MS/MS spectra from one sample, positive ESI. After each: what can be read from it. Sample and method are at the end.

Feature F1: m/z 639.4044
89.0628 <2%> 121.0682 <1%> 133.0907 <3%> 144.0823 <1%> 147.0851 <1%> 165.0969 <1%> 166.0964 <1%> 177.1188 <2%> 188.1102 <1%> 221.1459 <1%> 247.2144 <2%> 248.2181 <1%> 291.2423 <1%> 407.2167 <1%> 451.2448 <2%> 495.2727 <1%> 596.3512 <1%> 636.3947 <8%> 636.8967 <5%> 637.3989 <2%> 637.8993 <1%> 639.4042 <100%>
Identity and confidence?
Best ion formula, uncertain: C33H60NaO10+. This ion alone may not settle the call. Retention 6.9 min.

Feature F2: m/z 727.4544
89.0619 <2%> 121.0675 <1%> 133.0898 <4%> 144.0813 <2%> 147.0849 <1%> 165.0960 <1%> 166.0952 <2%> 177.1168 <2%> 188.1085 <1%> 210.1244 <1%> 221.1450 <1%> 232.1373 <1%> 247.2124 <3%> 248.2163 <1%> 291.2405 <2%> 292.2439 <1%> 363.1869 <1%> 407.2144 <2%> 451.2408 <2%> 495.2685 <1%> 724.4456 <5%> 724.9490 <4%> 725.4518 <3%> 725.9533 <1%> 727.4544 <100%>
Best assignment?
Best ion formula, uncertain: C37H68NaO12+. This ion alone may not settle the call. Retention 6.9 min.

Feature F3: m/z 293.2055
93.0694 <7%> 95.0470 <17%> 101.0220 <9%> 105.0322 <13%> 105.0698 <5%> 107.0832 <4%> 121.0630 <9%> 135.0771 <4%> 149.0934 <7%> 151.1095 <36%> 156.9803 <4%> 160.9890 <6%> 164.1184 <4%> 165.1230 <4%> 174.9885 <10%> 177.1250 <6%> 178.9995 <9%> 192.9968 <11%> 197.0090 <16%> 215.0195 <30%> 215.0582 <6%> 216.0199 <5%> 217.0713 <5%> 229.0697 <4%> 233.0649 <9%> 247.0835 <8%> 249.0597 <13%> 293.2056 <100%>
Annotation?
Best ion formula, uncertain: C16H30NaO3+. This scan alone may not settle the call. Retention 6.2 min.

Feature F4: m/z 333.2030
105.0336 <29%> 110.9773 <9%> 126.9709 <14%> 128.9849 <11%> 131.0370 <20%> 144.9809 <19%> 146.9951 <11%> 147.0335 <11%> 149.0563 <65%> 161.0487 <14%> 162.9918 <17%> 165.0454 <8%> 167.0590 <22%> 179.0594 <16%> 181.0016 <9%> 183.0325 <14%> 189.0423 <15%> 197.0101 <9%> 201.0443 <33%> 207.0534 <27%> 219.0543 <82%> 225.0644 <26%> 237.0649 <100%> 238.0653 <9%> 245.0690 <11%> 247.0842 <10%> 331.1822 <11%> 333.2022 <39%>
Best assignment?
Probably not a sample metabolite as such: calcium adduct ion, CaC14H33N2O4+. Retention 5.4 min.

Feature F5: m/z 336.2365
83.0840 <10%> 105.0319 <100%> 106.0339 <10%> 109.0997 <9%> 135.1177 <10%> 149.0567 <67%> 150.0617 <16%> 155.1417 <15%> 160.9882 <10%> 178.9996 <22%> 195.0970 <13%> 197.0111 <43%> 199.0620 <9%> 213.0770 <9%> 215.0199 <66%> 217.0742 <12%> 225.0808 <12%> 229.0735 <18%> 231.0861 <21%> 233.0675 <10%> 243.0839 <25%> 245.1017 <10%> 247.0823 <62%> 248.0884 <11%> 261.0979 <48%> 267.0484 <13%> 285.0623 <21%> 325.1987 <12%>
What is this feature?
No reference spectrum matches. Formula: undetermined. Small ions: 135.1177 C10H15+, 83.0840 C6H11+. Retention 6.2 min.

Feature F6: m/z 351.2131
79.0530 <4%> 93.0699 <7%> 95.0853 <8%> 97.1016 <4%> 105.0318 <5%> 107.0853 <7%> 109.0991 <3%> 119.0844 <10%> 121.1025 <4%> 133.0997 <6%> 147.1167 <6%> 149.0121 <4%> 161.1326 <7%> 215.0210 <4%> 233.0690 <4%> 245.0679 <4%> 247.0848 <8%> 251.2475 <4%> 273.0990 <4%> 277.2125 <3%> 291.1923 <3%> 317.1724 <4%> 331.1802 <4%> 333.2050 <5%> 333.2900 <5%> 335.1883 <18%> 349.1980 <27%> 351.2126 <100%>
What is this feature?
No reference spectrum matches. Ranked ion formulas (unconfirmed): C20H31O5+ 0.45. Precursor loses H2O to 333.2050, C2H4O2 to 291.1923, C2H2O3 to 277.2125. Small ions: 121.1025 C9H13+, 97.1016 C7H13+. Retention 5.5 min.

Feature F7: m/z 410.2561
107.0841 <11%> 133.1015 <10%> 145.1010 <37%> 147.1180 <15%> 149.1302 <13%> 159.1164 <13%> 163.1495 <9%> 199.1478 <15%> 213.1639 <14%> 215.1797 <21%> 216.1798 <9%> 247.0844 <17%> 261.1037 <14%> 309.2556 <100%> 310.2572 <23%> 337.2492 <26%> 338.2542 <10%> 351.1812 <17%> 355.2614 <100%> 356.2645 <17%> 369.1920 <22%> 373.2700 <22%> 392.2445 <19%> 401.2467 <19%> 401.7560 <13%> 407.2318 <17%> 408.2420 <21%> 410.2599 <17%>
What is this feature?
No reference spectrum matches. Formula: undetermined. Precursor loses H2O to 392.2445, C3H9N to 351.1812. Small ions: 163.1495 C12H19+. Retention 5.7 min.

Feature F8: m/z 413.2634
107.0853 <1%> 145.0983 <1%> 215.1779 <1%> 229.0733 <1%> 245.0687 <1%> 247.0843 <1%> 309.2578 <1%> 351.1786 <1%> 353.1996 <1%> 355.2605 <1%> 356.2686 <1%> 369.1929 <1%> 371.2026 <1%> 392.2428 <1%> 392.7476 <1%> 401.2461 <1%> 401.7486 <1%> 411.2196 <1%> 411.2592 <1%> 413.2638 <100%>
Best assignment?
The ion is C24H38NaO4+. This scan alone may not settle the call. Retention 5.6 min.

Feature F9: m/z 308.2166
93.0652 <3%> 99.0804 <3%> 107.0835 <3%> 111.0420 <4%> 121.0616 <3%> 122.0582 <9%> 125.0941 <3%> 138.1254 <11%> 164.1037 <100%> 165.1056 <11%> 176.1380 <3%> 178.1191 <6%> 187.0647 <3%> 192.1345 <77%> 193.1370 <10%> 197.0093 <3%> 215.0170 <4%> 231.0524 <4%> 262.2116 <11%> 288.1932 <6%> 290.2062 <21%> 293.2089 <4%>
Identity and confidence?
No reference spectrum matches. Formula: undetermined. Precursor loses H2O to 290.2062, CH2O2 to 262.2116. Retention 6.3 min.

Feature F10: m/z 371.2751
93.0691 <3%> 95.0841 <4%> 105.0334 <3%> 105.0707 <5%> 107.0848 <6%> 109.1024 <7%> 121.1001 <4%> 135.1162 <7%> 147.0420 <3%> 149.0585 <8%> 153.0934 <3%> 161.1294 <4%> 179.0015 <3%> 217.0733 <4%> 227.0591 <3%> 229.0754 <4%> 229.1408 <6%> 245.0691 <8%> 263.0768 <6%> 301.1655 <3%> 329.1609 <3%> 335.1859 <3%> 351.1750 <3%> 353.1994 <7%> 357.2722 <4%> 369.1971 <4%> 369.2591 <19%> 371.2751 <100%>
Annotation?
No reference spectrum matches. Formula: undetermined. Small ions: 109.1024 C8H13+. Retention 5.5 min.

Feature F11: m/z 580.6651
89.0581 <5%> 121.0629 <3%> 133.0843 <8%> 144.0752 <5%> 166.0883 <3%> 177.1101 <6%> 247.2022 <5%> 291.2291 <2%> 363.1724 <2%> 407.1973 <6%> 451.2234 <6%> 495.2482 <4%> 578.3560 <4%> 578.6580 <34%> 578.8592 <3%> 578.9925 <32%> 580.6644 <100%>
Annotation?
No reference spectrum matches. Formula: undetermined. Small ions: 144.0752 C5H10N3O2+, 89.0581 C4H9O2+. Often a marker: 89.0581 (polyethylene glycol unit); isomers are possible. Retention 6.8 min.

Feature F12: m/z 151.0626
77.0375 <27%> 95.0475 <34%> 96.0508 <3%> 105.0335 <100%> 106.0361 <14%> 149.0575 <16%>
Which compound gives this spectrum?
C6H7N4O+; most likely C6H6N4O as [M+H]+. No structure assigned. This scan alone may not settle the call. Retention 6.0 min.

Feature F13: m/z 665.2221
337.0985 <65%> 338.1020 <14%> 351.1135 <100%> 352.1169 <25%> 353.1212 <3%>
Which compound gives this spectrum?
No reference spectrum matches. Ranked ion formulas (unconfirmed): C35H37O13+ 0.15. Retention 6.3 min.

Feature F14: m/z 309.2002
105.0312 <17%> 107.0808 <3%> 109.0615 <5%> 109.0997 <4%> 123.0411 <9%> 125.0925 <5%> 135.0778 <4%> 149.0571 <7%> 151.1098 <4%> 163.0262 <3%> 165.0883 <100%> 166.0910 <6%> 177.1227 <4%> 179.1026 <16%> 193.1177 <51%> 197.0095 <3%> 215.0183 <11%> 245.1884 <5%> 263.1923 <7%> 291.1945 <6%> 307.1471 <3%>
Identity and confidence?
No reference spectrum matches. Ranked ion formulas (unconfirmed): C13H29N2O6+ 0.29. Retention 6.4 min.

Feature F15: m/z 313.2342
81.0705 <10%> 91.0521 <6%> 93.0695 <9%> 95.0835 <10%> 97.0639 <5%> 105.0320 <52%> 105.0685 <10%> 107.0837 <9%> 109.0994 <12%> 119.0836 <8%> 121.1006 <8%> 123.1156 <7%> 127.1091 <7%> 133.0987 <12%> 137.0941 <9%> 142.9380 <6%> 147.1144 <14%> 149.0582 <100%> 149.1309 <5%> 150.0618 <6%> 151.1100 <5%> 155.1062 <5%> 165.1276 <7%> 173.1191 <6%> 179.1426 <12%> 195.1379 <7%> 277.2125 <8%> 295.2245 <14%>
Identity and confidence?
The ion is C18H33O4+. This scan alone may not settle the call. Retention 5.9 min.
Annotated peaks: 81.0705: C6H9+; 93.0695: C7H9+; 97.0639: C6H9O+; 105.0320: C7H5O+; 105.0685: C8H9+; 121.1006: C9H13+ (C9H20O4 lost); 123.1156: C9H15+ (C9H18O4 lost); 149.0582: C9H9O2+ (C9H24O2 lost); 149.1309: C11H17+ (C7H16O4 lost); 155.1062: C9H15O2+ (C9H18O2 lost); 165.1276: C11H17O+ (C7H16O3 lost); 173.1191: C9H17O3+ (C9H16O lost); 179.1426: C12H19O+ (C6H14O3 lost); 195.1379: C12H19O2+ (C6H14O2 lost); 295.2245: C18H31O3+ (H2O lost)

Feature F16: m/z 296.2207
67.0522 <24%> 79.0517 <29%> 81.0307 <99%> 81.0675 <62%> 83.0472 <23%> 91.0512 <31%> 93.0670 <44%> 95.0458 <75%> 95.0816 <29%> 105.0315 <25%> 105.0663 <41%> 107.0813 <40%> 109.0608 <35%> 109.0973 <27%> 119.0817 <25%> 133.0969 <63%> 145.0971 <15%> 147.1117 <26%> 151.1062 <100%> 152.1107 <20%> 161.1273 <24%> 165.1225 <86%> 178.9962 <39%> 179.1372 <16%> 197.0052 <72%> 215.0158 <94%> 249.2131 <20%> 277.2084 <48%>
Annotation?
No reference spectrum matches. Formula: undetermined. Retention 6.8 min.

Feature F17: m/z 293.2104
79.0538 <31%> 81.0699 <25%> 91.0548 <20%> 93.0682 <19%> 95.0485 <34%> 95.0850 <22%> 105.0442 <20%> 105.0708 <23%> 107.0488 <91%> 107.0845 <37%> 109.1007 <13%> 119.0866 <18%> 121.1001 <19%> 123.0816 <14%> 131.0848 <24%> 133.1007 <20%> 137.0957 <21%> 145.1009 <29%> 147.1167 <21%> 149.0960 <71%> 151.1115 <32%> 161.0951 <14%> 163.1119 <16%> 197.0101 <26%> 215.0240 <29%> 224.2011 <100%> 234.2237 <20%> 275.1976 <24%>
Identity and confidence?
The ion is C18H29O3+. This scan alone may not settle the call. Retention 5.4 min.
Annotated peaks: 79.0538: C6H7+; 81.0699: C6H9+; 91.0548: C7H7+; 93.0682: C7H9+; 95.0485: C6H7O+ (C12H22O2 lost); 95.0850: C7H11+ (C11H18O3 lost); 105.0708: C8H9+ (C10H20O3 lost); 107.0488: C7H7O+ (C11H22O2 lost); 107.0845: C8H11+ (C10H18O3 lost); 109.1007: C8H13+ (C10H16O3 lost); 119.0866: C9H11+ (C9H18O3 lost); 121.1001: C9H13+ (C9H16O3 lost); 123.0816: C8H11O+ (C10H18O2 lost); 131.0848: C10H11+ (C8H18O3 lost); 133.1007: C10H13+ (C8H16O3 lost); 137.0957: C9H13O+ (C9H16O2 lost); 145.1009: C11H13+ (C7H16O3 lost); 147.1167: C11H15+ (C7H14O3 lost); 149.0960: C10H13O+ (C8H16O2 lost); 151.1115: C10H15O+ (C8H14O2 lost); 161.0951: C11H13O+ (C7H16O2 lost); 163.1119: C11H15O+ (C7H14O2 lost)

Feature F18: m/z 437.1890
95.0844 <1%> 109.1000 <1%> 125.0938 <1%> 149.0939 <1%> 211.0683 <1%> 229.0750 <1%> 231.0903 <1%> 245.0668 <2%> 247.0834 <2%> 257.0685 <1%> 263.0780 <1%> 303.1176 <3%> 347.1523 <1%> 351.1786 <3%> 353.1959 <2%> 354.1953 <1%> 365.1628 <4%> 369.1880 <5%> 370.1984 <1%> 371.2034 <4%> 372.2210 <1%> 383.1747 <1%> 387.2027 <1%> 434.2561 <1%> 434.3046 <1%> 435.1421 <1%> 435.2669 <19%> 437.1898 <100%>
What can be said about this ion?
Best ion formula, uncertain: C24H30NaO6+. This scan alone may not settle the call. Retention 5.8 min.

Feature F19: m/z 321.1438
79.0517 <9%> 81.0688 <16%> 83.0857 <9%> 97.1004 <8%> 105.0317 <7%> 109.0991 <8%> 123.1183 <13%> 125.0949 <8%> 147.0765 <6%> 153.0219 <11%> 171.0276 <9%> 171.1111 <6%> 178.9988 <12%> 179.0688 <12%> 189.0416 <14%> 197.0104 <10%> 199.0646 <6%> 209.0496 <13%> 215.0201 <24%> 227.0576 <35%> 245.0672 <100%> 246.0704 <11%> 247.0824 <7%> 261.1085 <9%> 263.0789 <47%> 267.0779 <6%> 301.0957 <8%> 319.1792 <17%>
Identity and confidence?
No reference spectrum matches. Ranked ion formulas (unconfirmed): C16H21N2O5+ 0.15. Small ions: 123.1183 C9H15+, 97.1004 C7H13+, 83.0857 C6H11+. Retention 5.8 min.

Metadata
Organism or sample type: Homo sapiens
Acquired on: impact
Sample: clinical group: type 1 diabetes; method: C18 reverse phase, positive ESI, Bruker Maxis Impact; extract: methanol-water (1:1); material: feces
Study: SEED Grants - - Fecal
